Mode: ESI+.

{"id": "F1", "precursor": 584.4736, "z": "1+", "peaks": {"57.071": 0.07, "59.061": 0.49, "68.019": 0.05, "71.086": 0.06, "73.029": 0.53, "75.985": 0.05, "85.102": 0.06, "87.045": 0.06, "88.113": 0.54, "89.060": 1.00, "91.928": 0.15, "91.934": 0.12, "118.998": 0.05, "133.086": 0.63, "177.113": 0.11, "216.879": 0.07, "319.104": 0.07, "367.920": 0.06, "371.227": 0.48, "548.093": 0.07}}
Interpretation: Tentative composition C30H66NO9+. This spectrum alone may not be enough to confirm it. Observed at 267 s.
Annotated peaks: 57.071 C4H9+; 71.086 C5H11+; 73.029 C3H5O2+; 85.102 C6H13+; 87.045 C4H7O2+; 89.060 C4H9O2+; 118.998 C3H3O5+; 133.086 C6H13O3+; 177.113 C8H17O4+

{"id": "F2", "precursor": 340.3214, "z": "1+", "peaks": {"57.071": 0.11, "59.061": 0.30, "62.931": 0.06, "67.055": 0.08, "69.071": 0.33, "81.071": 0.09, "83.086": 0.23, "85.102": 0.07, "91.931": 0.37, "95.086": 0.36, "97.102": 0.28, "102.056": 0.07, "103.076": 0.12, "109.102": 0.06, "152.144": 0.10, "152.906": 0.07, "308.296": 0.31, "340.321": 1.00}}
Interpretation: The ion is C21H42NO2+. Observed at 307 s.
Annotated peaks: 57.071 C4H9+; 67.055 C5H7+; 69.071 C5H9+; 81.071 C6H9+; 83.086 C6H11+; 85.102 C6H13+; 95.086 C7H11+; 97.102 C7H13+; 102.056 C4H8NO2+; 103.076 C5H11O2+; 109.102 C8H13+; 152.144 C10H18N+; 308.296 C20H38NO+ (loss of CH4O); 340.321 C21H42NO2+ precursor

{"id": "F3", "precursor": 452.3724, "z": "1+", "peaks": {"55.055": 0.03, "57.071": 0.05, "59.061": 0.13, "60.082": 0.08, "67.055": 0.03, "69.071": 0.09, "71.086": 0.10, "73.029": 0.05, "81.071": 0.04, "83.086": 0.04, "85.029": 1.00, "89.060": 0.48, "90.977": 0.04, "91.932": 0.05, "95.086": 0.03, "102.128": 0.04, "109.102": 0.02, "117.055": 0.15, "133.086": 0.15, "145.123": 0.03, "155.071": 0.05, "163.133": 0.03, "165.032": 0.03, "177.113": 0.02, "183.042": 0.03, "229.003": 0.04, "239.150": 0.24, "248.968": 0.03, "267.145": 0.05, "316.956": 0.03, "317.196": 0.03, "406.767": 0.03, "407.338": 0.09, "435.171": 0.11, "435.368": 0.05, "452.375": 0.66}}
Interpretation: The ion is C27H50NO4+. Class: Fatty Acyls. This scan alone may not settle the call. Observed at 257 s.
Annotated peaks: 57.071 C4H9+; 60.082 C3H10N+; 69.071 C5H9+; 71.086 C5H11+; 73.029 C3H5O2+; 83.086 C6H11+; 85.029 C4H5O2+; 117.055 C5H9O3+; 155.071 C8H11O3+; 452.375 C27H50NO4+ precursor

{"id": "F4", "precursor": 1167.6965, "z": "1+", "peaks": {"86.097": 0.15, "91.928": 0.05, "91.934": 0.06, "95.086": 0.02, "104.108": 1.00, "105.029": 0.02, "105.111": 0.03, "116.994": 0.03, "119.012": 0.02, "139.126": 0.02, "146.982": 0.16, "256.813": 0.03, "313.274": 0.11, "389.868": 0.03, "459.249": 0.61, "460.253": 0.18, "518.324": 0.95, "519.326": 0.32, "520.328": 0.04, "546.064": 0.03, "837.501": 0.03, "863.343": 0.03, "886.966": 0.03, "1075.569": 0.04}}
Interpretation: By mass alone: 104.108 C5H14NO+, 86.097 C5H12N+. Observed at 233 s.

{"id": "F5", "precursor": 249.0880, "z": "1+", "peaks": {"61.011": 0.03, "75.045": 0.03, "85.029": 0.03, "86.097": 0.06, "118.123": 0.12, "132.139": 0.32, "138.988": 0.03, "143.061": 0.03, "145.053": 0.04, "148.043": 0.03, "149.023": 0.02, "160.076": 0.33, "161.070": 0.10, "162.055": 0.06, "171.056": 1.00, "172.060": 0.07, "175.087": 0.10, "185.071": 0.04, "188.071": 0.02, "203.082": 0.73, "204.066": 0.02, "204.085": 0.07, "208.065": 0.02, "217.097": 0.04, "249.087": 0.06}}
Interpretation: Ion C12H13N2O4+, likely [M+H]+ of C12H12N2O4; structure open. Observed at 109 s.
Annotated peaks: 160.076 C10H10NO+ (loss of C2H3NO3); 162.055 C9H8NO2+ (loss of C3H5NO2); 171.056 C10H7N2O+ (loss of C2H6O3); 175.087 C10H11N2O+ (loss of C2H2O3); 185.071 C11H9N2O+ (loss of CH2O2 + H2O); 203.082 C11H11N2O2+ (loss of CH2O2); 249.087 C12H13N2O4+ precursor

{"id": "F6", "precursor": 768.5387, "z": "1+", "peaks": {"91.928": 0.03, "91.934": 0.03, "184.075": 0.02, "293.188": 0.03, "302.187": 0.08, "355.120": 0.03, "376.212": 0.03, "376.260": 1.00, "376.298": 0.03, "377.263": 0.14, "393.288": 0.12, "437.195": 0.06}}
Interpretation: Tentatively CC(C)(C)C(=O)Nc1cc(NC(=O)C(C)(C)C)cc(NC(=O)C(C)(C)C)c1 (C21H33N3O3, [2M+NH4]+). This ion alone may not settle the call. Observed at 123 s.
Annotated peaks: 302.187 C17H24N3O2+; 393.288 C21H37N4O3+

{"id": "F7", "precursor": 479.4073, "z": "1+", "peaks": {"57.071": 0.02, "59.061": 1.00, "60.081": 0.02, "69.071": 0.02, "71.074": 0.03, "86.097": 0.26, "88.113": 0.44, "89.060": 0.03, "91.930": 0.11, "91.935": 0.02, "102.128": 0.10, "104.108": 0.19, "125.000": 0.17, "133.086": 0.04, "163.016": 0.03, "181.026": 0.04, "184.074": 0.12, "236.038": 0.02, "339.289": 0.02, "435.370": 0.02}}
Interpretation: By mass alone: 104.108 C5H14NO+, 102.128 C6H16N+, 88.113 C5H14N+, 86.097 C5H12N+, 59.061 C2H7N2+. Observed at 266 s.

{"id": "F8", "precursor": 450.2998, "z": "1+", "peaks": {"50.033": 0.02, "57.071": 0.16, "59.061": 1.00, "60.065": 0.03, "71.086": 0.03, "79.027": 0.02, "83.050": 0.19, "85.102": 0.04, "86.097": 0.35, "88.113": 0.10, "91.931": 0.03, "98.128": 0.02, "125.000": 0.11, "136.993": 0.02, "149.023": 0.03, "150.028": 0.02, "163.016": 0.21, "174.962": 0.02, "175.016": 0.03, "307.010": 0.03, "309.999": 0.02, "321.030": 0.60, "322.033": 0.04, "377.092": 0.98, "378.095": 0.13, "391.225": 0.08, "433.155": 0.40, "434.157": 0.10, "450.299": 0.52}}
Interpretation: Tentative composition C22H45NO6P+. Some main peaks are unassigned, so the spectrum may be mixed. Observed at 167 s.

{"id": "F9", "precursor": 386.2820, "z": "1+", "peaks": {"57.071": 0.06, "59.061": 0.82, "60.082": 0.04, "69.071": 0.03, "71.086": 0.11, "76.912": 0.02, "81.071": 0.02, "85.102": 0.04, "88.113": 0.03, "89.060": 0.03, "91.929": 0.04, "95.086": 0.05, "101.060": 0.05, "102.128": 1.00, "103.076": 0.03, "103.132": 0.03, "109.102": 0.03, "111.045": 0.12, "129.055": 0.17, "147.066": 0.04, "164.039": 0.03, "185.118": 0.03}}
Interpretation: By mass alone: 102.128 C6H16N+, 71.086 C5H11+, 59.061 C2H7N2+, 57.071 C4H9+. Observed at 178 s.

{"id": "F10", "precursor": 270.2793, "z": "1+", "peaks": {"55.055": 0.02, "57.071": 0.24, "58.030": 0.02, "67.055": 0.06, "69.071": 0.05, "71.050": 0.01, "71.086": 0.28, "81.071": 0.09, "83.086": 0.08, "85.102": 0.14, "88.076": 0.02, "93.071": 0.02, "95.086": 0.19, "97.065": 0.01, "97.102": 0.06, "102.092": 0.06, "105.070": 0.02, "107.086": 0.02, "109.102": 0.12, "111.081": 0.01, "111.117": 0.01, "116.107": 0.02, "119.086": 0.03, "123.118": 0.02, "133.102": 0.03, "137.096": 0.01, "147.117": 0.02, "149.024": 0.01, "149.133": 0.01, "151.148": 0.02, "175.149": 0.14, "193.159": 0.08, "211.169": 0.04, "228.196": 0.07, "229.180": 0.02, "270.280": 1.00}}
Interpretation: Tentative composition C17H36NO+. Observed at 316 s.
Annotated peaks: 55.055 C4H7+; 57.071 C4H9+; 58.030 C2H4NO+; 67.055 C5H7+; 69.071 C5H9+; 71.050 C4H7O+; 71.086 C5H11+; 81.071 C6H9+; 83.086 C6H11+; 85.102 C6H13+; 88.076 C4H10NO+; 93.071 C7H9+; 95.086 C7H11+; 97.102 C7H13+; 102.092 C5H12NO+; 107.086 C8H11+; 109.102 C8H13+; 111.117 C8H15+; 116.107 C6H14NO+; 123.118 C9H15+; 270.280 C17H36NO+ precursor

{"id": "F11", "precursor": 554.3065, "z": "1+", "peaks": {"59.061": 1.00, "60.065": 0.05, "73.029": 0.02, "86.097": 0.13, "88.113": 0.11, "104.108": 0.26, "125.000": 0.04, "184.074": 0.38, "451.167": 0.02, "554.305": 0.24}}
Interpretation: By mass alone: 104.108 C5H14NO+, 88.113 C5H14N+, 86.097 C5H12N+, 59.061 C2H7N2+. Observed at 144 s.

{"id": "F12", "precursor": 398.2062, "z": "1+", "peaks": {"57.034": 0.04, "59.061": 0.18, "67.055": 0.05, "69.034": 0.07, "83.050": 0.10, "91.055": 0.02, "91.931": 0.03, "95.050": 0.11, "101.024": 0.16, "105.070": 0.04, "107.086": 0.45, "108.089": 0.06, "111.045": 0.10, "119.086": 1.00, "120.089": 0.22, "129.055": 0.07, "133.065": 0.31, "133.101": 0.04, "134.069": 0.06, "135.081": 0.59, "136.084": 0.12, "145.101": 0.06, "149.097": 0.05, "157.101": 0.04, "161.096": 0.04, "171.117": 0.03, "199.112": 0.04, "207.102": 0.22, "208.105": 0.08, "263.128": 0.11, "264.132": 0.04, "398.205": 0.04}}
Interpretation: By mass alone: 119.086 C9H11+, 107.086 C8H11+, 101.024 C4H5O3+, 59.061 C2H7N2+. Observed at 167 s.

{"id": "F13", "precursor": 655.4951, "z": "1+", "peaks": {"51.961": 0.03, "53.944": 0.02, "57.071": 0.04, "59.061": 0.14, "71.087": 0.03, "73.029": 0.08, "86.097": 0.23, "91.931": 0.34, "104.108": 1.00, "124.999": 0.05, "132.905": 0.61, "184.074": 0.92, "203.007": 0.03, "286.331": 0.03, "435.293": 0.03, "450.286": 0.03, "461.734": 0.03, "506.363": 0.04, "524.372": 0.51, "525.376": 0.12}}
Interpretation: By mass alone: 104.108 C5H14NO+, 86.097 C5H12N+, 73.029 C3H5O2+, 59.061 C2H7N2+. Observed at 297 s.

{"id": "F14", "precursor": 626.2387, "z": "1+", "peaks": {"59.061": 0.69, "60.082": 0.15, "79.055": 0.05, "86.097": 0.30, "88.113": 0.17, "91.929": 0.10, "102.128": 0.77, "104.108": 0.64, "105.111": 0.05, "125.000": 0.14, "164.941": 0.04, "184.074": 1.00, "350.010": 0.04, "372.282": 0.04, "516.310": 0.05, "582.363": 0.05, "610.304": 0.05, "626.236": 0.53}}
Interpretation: By mass alone: 104.108 C5H14NO+, 102.128 C6H16N+, 88.113 C5H14N+, 86.097 C5H12N+, 60.082 C3H10N+, 59.061 C2H7N2+. Formula candidates: C24H40N3O16+ (score 0.09, explains 81%). Observed at 147 s.

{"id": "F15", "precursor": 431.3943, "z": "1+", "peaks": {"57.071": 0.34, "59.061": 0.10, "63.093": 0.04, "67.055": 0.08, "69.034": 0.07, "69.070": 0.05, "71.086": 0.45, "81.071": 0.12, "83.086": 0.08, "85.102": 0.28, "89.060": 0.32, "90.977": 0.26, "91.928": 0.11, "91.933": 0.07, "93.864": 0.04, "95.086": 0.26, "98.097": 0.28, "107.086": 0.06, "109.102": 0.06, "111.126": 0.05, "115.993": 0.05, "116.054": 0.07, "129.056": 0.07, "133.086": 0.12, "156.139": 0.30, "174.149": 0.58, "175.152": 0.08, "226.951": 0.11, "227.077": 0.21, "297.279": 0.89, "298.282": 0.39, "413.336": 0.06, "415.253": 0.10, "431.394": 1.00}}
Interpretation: Tentative composition C25H52NO4+. What was isolated is the M+1 isotope of that ion. Observed at 346 s.

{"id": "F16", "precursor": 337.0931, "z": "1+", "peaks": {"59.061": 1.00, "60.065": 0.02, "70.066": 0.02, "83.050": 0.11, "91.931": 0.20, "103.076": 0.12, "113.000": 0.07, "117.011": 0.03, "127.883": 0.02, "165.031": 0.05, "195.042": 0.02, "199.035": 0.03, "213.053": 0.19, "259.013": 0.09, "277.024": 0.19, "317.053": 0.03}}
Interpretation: By mass alone: 59.061 C2H7N2+. Formula candidates: C17H13N4O4+ (score 0.22, explains 75%). Observed at 93 s.

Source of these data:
Species: Homo sapiens
Acquired on: Q-Exactive
Preparation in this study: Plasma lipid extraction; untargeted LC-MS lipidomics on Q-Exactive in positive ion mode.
Method: positive mode LC-MS, Q-Exactive
Clinical group: normal control
Material: plasma
Study: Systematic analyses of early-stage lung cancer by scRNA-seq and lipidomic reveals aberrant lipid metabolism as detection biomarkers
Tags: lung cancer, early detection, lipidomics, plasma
